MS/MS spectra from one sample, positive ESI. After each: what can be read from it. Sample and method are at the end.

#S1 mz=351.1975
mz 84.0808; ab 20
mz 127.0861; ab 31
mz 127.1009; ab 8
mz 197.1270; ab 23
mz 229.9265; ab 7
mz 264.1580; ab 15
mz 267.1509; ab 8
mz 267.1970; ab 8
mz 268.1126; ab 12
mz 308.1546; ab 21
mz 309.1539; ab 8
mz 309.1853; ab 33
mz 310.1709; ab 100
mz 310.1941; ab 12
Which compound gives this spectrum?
Mass differences fit C2H2O to 309.1853. Small ions: 84.0808 C5H10N+. Possible markers: 84.0808 (lysine or pipecolate immonium). Elutes at 2.3 min.

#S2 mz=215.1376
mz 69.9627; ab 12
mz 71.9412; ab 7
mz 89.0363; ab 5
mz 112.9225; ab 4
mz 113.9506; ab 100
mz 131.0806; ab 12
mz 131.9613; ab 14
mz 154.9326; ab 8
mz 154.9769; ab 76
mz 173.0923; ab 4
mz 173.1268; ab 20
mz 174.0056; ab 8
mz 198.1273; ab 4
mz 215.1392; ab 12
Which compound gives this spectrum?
Mass differences fit C2H2O to 173.1268. Small ions: 131.0806 C5H11N2O2+. Elutes at 2.4 min.

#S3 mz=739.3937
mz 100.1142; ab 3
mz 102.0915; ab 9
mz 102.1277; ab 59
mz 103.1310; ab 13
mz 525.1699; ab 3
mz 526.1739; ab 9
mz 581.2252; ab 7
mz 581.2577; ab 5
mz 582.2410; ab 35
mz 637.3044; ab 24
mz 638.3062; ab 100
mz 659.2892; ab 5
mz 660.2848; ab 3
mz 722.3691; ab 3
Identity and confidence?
Small ions: 102.1277 C6H16N+, 102.0915 C5H12NO+. Elutes at 2.7 min.

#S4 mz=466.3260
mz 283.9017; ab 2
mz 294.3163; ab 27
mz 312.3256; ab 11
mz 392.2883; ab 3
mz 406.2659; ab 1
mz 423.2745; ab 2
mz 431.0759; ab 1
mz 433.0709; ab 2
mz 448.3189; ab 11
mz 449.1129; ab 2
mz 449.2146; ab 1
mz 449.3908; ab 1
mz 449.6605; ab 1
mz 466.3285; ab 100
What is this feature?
Tentative composition C23H49NO6P+. A better scan would help confirm this. Confidence 0.66. Elutes at 2.9 min.
Ranked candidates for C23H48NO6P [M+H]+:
  0.07 CCCCCCCCC=CCCCCCCCCNCCOP(=O)(O)OCC(O)CO (in silico)
  0.04 CCCCCCCCC=CCCCCCCCCC(CN)OP(=O)(O)OCC(O)CO
  0.89 not listed
Annotated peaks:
  294.3163 C20H40N+
  312.3256 C20H42NO+
  448.3189 C23H47NO5P+ (H2O lost)
  466.3285 C23H49NO6P+ (precursor)

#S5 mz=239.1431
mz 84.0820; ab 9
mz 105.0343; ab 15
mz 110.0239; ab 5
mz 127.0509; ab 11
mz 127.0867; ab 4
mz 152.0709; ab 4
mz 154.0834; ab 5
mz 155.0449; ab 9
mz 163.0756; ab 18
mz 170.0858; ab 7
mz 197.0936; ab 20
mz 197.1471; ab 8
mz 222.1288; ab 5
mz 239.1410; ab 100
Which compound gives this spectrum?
Unknown. Elutes at 3.1 min.

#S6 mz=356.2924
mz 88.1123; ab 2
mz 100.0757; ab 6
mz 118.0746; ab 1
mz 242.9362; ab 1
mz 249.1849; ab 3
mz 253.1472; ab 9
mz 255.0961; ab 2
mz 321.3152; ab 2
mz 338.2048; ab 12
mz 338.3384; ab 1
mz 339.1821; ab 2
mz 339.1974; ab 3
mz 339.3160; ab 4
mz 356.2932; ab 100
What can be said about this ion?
Tentative composition C22H39NNaO+. Another ion of the same compound would help confirm this. Elutes at 3.3 min.

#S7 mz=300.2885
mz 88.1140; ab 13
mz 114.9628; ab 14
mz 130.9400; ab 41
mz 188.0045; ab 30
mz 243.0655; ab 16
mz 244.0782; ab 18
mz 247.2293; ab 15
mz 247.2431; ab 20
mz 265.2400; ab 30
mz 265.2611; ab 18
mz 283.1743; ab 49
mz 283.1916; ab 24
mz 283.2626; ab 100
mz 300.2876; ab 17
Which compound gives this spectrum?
Tentative composition C18H38NO2+. Some main peaks are unassigned, so the spectrum may be mixed. Elutes at 3.4 min.

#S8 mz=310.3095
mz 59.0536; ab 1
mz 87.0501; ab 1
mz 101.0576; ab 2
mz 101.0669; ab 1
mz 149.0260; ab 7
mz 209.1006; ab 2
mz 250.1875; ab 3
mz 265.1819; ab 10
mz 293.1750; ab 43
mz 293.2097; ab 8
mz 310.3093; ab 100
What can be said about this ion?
Tentative composition C20H40NO+. A better scan would help confirm this. Elutes at 3.9 min.

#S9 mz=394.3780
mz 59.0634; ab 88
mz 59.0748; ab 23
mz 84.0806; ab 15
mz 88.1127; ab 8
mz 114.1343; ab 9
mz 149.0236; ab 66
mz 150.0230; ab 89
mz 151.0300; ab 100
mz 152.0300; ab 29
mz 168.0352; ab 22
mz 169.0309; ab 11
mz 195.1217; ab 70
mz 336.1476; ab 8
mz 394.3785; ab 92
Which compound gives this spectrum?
Small ions: 88.1127 C5H14N+, 84.0806 C5H10N+. Possible markers: 84.0806 (lysine or pipecolate immonium). Elutes at 3.9 min.

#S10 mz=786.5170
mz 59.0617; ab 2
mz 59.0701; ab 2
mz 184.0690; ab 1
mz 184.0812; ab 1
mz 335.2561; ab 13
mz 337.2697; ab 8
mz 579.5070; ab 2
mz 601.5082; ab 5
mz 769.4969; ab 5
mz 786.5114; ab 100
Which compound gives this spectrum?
Tentative composition C46H68N5O6+. Another ion of the same compound would help confirm this. Confidence 0.84. Elutes at 4.3 min.
Annotated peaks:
  184.0812 C5H14NO6+
  337.2697 C16H37N2O5+
  601.5082 C41H65N2O+
  786.5114 C46H68N5O6+ (precursor)

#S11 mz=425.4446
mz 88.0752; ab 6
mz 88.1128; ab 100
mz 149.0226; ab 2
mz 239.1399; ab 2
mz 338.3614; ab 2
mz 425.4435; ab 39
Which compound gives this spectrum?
Small ions: 88.1128 C5H14N+, 88.0752 C4H10NO+. Formula candidates: C27H57N2O+ (74% of fragment height). Elutes at 4.5 min.

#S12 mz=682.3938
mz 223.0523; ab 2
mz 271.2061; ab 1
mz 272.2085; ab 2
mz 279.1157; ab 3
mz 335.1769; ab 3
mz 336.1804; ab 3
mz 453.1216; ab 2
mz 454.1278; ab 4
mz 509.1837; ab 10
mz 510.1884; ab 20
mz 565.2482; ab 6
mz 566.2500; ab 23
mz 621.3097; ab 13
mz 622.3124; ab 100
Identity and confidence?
Formula candidates: C39H56NO9+ (68% of fragment height). Elutes at 4.8 min.

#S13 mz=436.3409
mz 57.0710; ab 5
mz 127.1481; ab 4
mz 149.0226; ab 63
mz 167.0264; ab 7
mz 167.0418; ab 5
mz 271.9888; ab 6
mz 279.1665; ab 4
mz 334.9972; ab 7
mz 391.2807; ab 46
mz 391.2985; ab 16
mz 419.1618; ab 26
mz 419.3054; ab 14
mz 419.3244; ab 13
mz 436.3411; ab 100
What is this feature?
Ion formula C26H46NO4+; adduct and structure open. A better scan would help confirm this. Elutes at 5.0 min.

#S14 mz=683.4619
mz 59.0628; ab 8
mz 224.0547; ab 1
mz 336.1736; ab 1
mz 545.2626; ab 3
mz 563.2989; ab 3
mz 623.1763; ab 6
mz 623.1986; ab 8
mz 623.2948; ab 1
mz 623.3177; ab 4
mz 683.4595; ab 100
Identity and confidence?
Tentative composition C36H69NaO8P+. Another ion of the same compound would help confirm this. Elutes at 5.0 min.

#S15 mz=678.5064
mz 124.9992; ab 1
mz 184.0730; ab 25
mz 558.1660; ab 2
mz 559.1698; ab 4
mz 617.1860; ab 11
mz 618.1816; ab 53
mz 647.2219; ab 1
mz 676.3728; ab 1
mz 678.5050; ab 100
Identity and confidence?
Ion formula C36H73NO8P+; adduct and structure open. Elutes at 5.2 min.

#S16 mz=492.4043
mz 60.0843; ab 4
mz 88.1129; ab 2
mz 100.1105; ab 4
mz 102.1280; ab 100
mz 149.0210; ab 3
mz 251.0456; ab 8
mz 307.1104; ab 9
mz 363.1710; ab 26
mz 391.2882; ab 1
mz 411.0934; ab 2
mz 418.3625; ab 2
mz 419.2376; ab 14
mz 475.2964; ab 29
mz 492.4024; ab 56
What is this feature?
Tentative composition C30H54NO4+. This spectrum alone may not be enough to confirm it. Confidence 0.65. Elutes at 5.3 min.

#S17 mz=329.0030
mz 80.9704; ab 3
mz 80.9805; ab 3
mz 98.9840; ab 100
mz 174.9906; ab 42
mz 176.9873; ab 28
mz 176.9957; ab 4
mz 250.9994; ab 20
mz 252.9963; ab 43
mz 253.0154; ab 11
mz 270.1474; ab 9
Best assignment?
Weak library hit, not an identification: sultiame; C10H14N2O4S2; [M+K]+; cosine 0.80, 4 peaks. Elutes at 5.5 min.

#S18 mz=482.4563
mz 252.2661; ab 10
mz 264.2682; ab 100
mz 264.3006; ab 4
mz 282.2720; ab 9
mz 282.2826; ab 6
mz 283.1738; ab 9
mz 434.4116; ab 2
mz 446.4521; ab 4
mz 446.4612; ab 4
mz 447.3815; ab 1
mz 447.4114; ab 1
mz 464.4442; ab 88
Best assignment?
A weak lead: Cer 30:1;O2, C30H59NO3, [M+H]+. Confidence 0.64. Elutes at 5.5 min.
Annotated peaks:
  264.2682 C18H34N+
  464.4442 C30H58NO2+ (H2O lost)

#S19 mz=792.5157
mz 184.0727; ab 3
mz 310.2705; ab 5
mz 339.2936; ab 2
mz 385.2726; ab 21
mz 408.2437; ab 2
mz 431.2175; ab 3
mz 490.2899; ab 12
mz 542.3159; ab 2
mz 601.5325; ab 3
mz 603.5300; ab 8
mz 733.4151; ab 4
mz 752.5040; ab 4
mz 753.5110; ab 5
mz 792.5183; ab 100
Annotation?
Tentative composition C44H75NO9P+. Another ion of the same compound would help confirm this. Confidence 0.54. Elutes at 5.6 min.
Annotated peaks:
  184.0727 C5H15NO4P+
  431.2175 C21H36O7P+
  490.2899 C24H45NO7P+
  601.5325 C43H69O+
  603.5300 C39H71O4+
  792.5183 C44H75NO9P+ (precursor)

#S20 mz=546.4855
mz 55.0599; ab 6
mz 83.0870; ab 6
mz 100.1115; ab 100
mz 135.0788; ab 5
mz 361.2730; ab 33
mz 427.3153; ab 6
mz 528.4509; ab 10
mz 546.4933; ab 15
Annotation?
Small ions: 100.1115 C6H14N+. Formula candidates: C35H64NO3+ (67% of fragment height). Elutes at 5.6 min.

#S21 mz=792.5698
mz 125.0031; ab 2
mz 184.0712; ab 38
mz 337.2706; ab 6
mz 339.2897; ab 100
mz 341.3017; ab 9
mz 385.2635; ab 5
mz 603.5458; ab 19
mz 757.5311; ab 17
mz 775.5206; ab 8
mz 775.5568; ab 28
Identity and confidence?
Ion C42H83NO10P+, likely [M+NH4]+ of C42H79O10P; structure open. Likely class: Glycerophospholipids. A better scan would help confirm this. Confidence 0.83. Elutes at 5.7 min.
Annotated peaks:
  339.2897 C21H39O3+
  603.5458 C36H76O4P+

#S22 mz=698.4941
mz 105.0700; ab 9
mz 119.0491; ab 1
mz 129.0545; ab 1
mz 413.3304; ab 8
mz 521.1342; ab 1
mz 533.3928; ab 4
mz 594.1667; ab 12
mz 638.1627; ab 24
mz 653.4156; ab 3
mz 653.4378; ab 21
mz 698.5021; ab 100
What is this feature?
Mass differences fit C2H7N to 653.4378. Small ions: 105.0700 C8H9+. Elutes at 5.7 min.

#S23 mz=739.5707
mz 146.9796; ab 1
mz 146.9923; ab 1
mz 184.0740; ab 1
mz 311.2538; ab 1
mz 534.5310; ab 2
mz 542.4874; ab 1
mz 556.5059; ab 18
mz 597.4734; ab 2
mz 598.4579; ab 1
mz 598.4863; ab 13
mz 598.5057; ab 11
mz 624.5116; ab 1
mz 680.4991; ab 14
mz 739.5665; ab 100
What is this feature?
Ion C40H81N2NaO6P+, likely [M+Na]+ of C40H81N2O6P; structure open. Confidence 0.81. Elutes at 5.8 min.
Annotated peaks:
  311.2538 C17H36NaO3+
  542.4874 C34H65NNaO2+
  680.4991 C37H72NNaO6P+ (C3H9N lost)
  739.5665 C40H81N2NaO6P+ (precursor)

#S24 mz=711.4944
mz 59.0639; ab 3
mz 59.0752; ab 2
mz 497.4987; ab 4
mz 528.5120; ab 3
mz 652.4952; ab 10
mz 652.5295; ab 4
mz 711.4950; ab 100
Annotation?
Tentative composition C42H67N2O7+. Another ion of the same compound would help confirm this. Elutes at 5.8 min.

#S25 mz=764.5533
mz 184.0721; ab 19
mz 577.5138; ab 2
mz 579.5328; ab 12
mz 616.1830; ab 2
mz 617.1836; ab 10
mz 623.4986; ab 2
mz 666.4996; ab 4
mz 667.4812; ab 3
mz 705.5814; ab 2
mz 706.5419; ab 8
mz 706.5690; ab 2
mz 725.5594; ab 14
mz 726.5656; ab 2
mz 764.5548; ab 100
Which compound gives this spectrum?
Tentative composition C44H79NO7P+. A better scan would help confirm this. Elutes at 5.8 min.

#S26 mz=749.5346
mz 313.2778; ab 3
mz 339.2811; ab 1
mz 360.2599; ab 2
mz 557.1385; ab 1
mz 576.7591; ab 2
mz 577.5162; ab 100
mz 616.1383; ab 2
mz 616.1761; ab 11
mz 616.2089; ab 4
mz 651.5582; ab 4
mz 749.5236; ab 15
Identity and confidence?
Tentative composition C40H78O10P+. Confidence 0.68. Elutes at 5.9 min.
Annotated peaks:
  577.5162 C37H69O4+
  749.5236 C40H78O10P+ (precursor)

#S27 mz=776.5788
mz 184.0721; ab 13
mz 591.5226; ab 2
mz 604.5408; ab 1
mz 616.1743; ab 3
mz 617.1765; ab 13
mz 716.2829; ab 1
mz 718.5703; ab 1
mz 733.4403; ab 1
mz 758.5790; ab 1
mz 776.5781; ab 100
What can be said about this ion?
Tentative composition C42H83NO9P+. Elutes at 6.0 min.

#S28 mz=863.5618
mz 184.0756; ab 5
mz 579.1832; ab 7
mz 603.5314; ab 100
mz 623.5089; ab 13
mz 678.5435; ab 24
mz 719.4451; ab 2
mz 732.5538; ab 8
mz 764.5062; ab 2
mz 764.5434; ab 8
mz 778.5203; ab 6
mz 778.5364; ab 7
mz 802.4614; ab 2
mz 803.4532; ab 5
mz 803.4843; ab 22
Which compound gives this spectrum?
Ion C45H84O13P+, likely [M+H]+ of C45H83O13P; structure open. A better scan would help confirm this. Confidence 0.74. Elutes at 6.0 min.
Annotated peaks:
  603.5314 C39H71O4+
  623.5089 C34H71O9+
  678.5435 C41H74O7+•

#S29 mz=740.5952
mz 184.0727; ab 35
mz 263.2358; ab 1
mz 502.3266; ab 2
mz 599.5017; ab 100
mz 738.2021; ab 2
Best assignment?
Formula candidates: C43H83NO6P+ (94% of fragment height). Elutes at 6.0 min.

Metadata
Organism: Homo sapiens
Material: plasma
Dataset: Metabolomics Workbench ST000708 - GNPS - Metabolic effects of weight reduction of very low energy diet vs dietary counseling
